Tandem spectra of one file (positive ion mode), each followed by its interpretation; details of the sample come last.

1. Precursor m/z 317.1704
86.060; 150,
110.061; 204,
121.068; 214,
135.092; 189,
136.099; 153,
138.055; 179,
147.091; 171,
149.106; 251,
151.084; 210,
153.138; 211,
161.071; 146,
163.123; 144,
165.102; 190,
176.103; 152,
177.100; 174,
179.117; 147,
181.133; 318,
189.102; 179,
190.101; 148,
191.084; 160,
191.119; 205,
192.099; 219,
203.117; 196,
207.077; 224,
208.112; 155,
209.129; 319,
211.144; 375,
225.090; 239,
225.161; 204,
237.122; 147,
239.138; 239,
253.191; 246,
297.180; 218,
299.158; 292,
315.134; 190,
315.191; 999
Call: C14H25N2O6+; most likely C14H24N2O6 as [M+H]+. No structure assigned. This scan alone may not settle the call. Elutes at 35 s.
Peaks: 239.138 = C12H19N2O3+ loss of C2H6O3; 237.122 = C12H17N2O3+ loss of C2H8O3; 211.144 = C11H19N2O2+ loss of C3H6O4; 203.117 = C12H15N2O+ loss of C2H10O5; 189.102 = C11H13N2O+ loss of C3H12O5; 181.133 = C10H17N2O+ loss of C4H8O5; 179.117 = C10H15N2O+ loss of C4H10O5; 165.102 = C9H13N2O+ loss of C5H12O5; 163.123 = C10H15N2+ loss of C4H10O6; 161.071 = C9H9N2O+ loss of C5H16O5; 153.138 = C9H17N2+ loss of C5H8O6; 149.106 = C9H13N2+ loss of C5H12O6; 147.091 = C9H11N2+ loss of C5H14O6; 138.055 = C7H8NO2+ loss of C7H17NO4; 136.099 = C8H12N2+•; 135.092 = C8H11N2+ loss of C6H14O6; 86.060 = C4H8NO+
Candidates for C14H24N2O6 [M+H]+, with the chance of each: CC(c1cnc(C(C)C(O)C(O)CO)cn1)C(O)C(O)CO 15%; other 85%

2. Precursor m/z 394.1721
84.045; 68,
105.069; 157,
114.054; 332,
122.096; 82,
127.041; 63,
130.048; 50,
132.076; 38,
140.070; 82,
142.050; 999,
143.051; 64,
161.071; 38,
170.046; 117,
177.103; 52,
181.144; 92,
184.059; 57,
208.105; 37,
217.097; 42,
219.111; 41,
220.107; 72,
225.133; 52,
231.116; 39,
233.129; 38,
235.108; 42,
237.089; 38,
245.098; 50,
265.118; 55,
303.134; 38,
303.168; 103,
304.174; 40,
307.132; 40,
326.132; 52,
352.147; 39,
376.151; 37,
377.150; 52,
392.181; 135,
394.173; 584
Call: C17H24N5O6+; most likely C17H23N5O6 as [M+H]+. No structure assigned. Class: Carboxylic acids and derivatives. Elutes at 36 s.
Peaks: 394.173 = C17H24N5O6+ (precursor); 303.168 = C15H21N5O2+•; 265.118 = C13H17N2O4+ loss of C4H7N3O2; 235.108 = C12H15N2O3+ loss of C5H9N3O3; 220.107 = C11H14N3O2+ loss of C6H10N2O4; 217.097 = C12H13N2O2+ loss of C5H11N3O4; 184.059 = C8H10NO4+; 181.144 = C9H17N4+; 177.103 = C10H13N2O+; 142.050 = C6H8NO3+; 140.070 = C7H10NO2+; 122.096 = C8H12N+; 114.054 = C5H8NO2+; 105.069 = C8H9+; 84.045 = C4H6NO+

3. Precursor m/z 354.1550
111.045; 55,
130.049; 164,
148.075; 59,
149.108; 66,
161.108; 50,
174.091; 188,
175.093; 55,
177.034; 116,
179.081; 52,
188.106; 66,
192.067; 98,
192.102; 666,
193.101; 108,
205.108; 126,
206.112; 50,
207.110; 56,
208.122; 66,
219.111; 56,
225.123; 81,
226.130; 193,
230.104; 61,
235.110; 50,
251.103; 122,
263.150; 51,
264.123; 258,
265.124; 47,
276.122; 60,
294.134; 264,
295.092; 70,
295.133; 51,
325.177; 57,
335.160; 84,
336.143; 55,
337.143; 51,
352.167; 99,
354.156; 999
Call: Precursor loses C2H4O2 to 294.134, C6H10O5 to 192.102, C6H12O6 to 174.091. Small ions: 130.049 C5H8NO3+, 111.045 C6H7O2+. Elutes at 36 s.

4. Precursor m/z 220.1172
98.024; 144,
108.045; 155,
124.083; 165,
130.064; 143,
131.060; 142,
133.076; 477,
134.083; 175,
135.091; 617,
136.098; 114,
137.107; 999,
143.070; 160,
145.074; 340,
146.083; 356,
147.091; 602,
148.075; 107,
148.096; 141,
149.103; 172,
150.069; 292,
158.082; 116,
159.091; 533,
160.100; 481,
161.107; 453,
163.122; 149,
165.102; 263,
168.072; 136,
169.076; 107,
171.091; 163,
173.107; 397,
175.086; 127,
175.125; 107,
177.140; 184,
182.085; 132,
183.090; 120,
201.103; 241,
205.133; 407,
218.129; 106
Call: Ion formula probably C9H18NO5+. This scan alone may not settle the call. Much of the strong signal is not assigned to this ion. Elutes at 38 s.

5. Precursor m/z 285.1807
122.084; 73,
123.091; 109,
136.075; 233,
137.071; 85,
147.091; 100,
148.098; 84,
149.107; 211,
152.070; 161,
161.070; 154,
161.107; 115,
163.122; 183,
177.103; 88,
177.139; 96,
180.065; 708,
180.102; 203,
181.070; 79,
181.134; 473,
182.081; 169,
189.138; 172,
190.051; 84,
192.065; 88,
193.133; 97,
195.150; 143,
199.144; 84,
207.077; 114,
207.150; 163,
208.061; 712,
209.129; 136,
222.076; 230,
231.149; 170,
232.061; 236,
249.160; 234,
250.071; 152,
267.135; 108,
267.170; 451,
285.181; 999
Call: Precursor loses H2O to 267.170, 2 H2O to 249.160, 3 H2O to 231.149. Small ions: 163.122 C10H15N2+, 149.107 C9H13N2+, 137.071 C7H9N2O+, 123.091 C7H11N2+. Elutes at 39 s.

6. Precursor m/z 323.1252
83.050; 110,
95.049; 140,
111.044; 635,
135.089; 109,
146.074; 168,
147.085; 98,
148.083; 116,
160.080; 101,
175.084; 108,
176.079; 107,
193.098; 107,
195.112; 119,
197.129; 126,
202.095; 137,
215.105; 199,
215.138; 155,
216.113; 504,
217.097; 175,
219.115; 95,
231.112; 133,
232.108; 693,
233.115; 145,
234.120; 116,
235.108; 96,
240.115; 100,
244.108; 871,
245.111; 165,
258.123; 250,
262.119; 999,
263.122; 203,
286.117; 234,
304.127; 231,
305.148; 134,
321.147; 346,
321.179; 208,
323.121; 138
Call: Tentative formulas, best first: C18H20NaO4+ 0.12. Small ions: 111.044 C6H7O2+, 95.049 C6H7O+. Elutes at 39 s.

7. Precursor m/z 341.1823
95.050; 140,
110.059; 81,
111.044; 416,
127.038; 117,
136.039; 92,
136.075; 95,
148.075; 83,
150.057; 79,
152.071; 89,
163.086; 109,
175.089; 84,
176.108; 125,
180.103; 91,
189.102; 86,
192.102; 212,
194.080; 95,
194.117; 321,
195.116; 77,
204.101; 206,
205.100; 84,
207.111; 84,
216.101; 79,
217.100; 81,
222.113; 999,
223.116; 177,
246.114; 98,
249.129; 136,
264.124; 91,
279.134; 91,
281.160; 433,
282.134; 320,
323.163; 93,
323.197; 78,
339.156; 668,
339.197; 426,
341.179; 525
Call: Precursor loses C2H4O2 to 281.160. Small ions: 152.071 C8H10NO2+. Elutes at 39 s.

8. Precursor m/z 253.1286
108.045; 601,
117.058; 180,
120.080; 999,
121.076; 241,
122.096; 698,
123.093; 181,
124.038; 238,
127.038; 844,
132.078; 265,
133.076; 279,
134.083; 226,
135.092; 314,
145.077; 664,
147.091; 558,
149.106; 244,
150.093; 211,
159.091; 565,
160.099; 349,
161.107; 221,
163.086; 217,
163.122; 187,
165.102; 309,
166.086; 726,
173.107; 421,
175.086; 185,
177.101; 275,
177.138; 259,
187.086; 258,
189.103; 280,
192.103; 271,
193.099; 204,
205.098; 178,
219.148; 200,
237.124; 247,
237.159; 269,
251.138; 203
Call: C11H17N4O3+; most likely C11H16N4O3 as [M+H]+. No structure assigned. This scan alone may not settle the call. Elutes at 40 s.
Peaks: 177.101 = C10H13N2O+ loss of CH4N2O2; 175.086 = C10H11N2O+ loss of CH6N2O2; 166.086 = C9H12NO2+ loss of C2H5N3O; 165.102 = C9H13N2O+ loss of C2H4N2O2; 163.122 = C10H15N2+ loss of CH2N2O3; 163.086 = C9H11N2O+ loss of C2H6N2O2; 161.107 = C10H13N2+ loss of CH4N2O3; 160.099 = C10H12N2+•; 159.091 = C10H11N2+ loss of CH6N2O3; 149.106 = C9H13N2+ loss of C2H4N2O3; 147.091 = C9H11N2+ loss of C2H6N2O3; 145.077 = C9H9N2+ loss of C2H8N2O3; 135.092 = C8H11N2+ loss of C3H6N2O3; 134.083 = C8H10N2+•; 133.076 = C8H9N2+ loss of C3H8N2O3; 127.038 = C6H7O3+ loss of C5H10N4; 124.038 = C6H6NO2+ loss of C5H11N3O; 122.096 = C8H12N+ loss of C3H5N3O3; 121.076 = C7H9N2+ loss of C4H8N2O3; 120.080 = C8H10N+ loss of C3H7N3O3; 117.058 = C8H7N+•; 108.045 = C6H6NO+ loss of C5H11N3O2

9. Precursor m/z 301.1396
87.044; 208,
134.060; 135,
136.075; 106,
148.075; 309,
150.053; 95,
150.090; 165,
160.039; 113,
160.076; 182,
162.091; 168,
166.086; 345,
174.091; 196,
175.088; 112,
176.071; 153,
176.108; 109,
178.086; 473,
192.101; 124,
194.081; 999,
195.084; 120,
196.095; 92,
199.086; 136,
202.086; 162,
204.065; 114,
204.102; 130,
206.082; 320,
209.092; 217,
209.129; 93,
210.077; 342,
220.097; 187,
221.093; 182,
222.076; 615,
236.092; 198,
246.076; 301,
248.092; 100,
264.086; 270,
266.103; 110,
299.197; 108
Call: Ion formula C13H21N2O6+; adduct and structure open. This scan alone may not settle the call. Elutes at 40 s.
Peaks: 266.103 = C13H16NO5+ loss of H2O + NH3; 248.092 = C13H14NO4+ loss of 2 H2O + NH3; 236.092 = C12H14NO4+ loss of CH7NO2; 222.076 = C11H12NO4+ loss of C2H9NO2; 221.093 = C11H13N2O3+ loss of C2H8O3; 220.097 = C12H14NO3+ loss of CH7NO3; 210.077 = C10H12NO4+ loss of C3H9NO2; 209.129 = C11H17N2O2+ loss of C2H4O4; 209.092 = C10H13N2O3+ loss of C3H8O3; 206.082 = C11H12NO3+ loss of C2H9NO3; 204.102 = C12H14NO2+ loss of CH7NO4; 204.065 = C11H10NO3+ loss of C2H11NO3; 202.086 = C12H12NO2+ loss of CH9NO4; 199.086 = C12H11N2O+ loss of CH10O5; 194.081 = C10H12NO3+ loss of C3H9NO3; 192.101 = C11H14NO2+ loss of C2H7NO4; 178.086 = C10H12NO2+ loss of C3H9NO4; 176.071 = C10H10NO2+ loss of C3H11NO4; 174.091 = C11H12NO+ loss of C2H9NO5; 166.086 = C9H12NO2+ loss of C4H9NO4; 162.091 = C10H12NO+ loss of C3H9NO5; 160.076 = C10H10NO+ loss of C3H11NO5; 160.039 = C9H6NO2+ loss of C4H15NO4; 150.090 = C9H12NO+ loss of C4H9NO5; 148.075 = C9H10NO+ loss of C4H11NO5; 136.075 = C8H10NO+ loss of C5H11NO5; 134.060 = C8H8NO+ loss of C5H13NO5; 87.044 = C4H7O2+

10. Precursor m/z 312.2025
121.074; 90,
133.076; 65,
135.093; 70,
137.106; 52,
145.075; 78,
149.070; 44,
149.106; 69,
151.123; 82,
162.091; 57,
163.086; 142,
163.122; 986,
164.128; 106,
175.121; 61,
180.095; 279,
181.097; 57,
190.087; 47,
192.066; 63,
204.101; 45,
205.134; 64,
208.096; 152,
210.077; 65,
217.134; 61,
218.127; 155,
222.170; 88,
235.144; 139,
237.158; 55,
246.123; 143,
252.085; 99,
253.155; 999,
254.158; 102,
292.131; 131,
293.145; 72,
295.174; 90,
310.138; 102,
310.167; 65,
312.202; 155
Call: Tentative formulas, best first: C14H26N5O3+ 0.35. Small ions: 163.122 C10H15N2+, 151.123 C9H15N2+, 145.075 C9H9N2+, 133.076 C8H9N2+. Elutes at 41 s.

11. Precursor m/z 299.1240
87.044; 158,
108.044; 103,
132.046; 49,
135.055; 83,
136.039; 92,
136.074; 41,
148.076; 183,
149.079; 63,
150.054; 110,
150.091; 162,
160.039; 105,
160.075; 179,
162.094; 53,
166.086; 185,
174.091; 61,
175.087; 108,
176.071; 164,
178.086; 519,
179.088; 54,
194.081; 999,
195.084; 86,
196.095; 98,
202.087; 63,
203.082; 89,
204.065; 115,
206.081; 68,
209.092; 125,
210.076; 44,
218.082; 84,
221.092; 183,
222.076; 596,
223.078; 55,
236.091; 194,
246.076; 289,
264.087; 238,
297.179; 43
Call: Ion formula probably C13H19N2O6+. Elutes at 42 s.
Peaks: 264.087 = C13H14NO5+ loss of H2O + NH3; 246.076 = C13H12NO4+ loss of 2 H2O + NH3; 236.091 = C12H14NO4+ loss of CH5NO2; 222.076 = C11H12NO4+ loss of C2H7NO2; 221.092 = C11H13N2O3+ loss of C2H6O3; 218.082 = C12H12NO3+ loss of CH7NO3; 210.076 = C10H12NO4+ loss of C3H7NO2; 209.092 = C10H13N2O3+ loss of C3H6O3; 206.081 = C11H12NO3+ loss of C2H7NO3; 204.065 = C11H10NO3+ loss of C2H9NO3; 203.082 = C11H11N2O2+ loss of C2H8O4; 202.087 = C12H12NO2+ loss of CH7NO4; 194.081 = C10H12NO3+ loss of C3H7NO3; 178.086 = C10H12NO2+ loss of C3H7NO4; 176.071 = C10H10NO2+ loss of C3H9NO4; 175.087 = C10H11N2O+ loss of C3H8O5; 174.091 = C11H12NO+ loss of C2H7NO5; 166.086 = C9H12NO2+ loss of C4H7NO4; 160.075 = C10H10NO+ loss of C3H9NO5; 160.039 = C9H6NO2+ loss of C4H13NO4; 150.091 = C9H12NO+ loss of C4H7NO5; 150.054 = C8H8NO2+ loss of C5H11NO4; 148.076 = C9H10NO+ loss of C4H9NO5; 136.039 = C7H6NO2+ loss of C6H13NO4; 135.055 = C7H7N2O+ loss of C6H12O5; 108.044 = C6H6NO+ loss of C7H13NO5; 87.044 = C4H7O2+

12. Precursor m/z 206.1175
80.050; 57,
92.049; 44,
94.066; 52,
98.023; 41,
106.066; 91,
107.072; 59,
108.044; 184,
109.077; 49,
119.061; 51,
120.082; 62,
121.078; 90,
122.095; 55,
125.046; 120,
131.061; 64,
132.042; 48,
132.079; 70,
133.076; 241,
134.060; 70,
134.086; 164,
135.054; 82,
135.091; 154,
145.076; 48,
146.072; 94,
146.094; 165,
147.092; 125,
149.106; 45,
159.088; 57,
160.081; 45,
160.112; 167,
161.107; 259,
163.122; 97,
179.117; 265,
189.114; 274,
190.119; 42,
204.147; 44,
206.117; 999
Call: C12H16NO2+; most likely C12H15NO2 as [M+H]+. No structure assigned. Elutes at 43 s.

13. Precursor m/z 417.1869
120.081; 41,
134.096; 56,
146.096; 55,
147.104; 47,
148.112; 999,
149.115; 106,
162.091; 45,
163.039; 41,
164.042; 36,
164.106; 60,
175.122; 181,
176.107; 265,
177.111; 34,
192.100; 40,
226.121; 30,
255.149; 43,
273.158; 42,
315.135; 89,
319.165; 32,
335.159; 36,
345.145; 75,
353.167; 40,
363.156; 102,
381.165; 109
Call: Tentative formulas, best first: C18H29N2O9+ 0.39. Precursor loses 2 H2O to 381.165, 3 H2O to 363.156. Small ions: 148.112 C10H14N+, 146.096 C10H12N+, 134.096 C9H12N+. Elutes at 44 s.

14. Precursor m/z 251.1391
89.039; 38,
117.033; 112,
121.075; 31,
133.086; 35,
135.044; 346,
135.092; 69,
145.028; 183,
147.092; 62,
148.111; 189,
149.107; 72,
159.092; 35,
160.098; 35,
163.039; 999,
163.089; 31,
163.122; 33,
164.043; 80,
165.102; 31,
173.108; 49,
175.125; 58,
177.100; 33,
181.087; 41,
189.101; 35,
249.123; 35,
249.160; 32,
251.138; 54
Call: Likely Caffeoyl putrescin, NCCCCNC(=O)C=Cc1ccc(O)c(O)c1 (C13H18N2O3, [M+H]+). Class: Cinnamic acids and derivatives. Elutes at 46 s.
Peaks: 251.138 = C13H19N2O3+ (precursor); 173.108 = C11H13N2+ loss of C2H6O3; 163.039 = C9H7O3+ caffeoyl acylium; 149.107 = C9H13N2+ loss of C4H6O3; 148.111 = C10H14N+ loss of C3H5NO3; 147.092 = C9H11N2+ loss of C4H8O3; 135.092 = C8H11N2+ loss of C5H8O3; 135.044 = C8H7O2+ loss of C5H12N2O; 117.033 = C8H5O+ loss of C5H14N2O2
Candidates for C13H18N2O3 [M+H]+, with the chance of each: Caffeoyl putrescin, NCCCCNC(=O)C=Cc1ccc(O)c(O)c1 83%; other 17%

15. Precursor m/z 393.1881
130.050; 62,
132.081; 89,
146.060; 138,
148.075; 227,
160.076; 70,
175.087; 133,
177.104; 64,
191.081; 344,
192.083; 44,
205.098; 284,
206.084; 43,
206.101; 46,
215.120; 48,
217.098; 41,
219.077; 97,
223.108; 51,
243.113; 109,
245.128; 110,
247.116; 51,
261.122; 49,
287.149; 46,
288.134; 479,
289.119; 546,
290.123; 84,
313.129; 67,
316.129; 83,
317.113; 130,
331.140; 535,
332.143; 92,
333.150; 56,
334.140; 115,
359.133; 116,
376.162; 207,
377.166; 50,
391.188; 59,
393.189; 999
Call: Precursor loses NH3 to 376.162. Small ions: 132.081 C9H10N+, 130.050 C5H8NO3+. Elutes at 47 s.

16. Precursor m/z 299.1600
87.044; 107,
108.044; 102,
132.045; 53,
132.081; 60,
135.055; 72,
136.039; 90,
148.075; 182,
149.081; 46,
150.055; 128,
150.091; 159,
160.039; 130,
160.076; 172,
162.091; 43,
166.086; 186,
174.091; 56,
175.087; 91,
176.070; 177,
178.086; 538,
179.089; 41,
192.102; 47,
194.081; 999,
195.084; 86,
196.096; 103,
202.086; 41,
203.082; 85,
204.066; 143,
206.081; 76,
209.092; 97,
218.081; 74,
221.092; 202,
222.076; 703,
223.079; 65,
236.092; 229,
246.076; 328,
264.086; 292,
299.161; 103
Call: Tentative formulas, best first: C14H23N2O5+ 0.31. Small ions: 132.081 C9H10N+, 108.044 C6H6NO+, 87.044 C4H7O2+. Elutes at 49 s.

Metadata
Sample origin: Solanum tuberosum
Acquired on: maXis
Preparation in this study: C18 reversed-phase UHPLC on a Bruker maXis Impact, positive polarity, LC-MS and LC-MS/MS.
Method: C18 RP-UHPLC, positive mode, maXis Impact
Project: Food potato 2018
Tags: Food, potato
Repository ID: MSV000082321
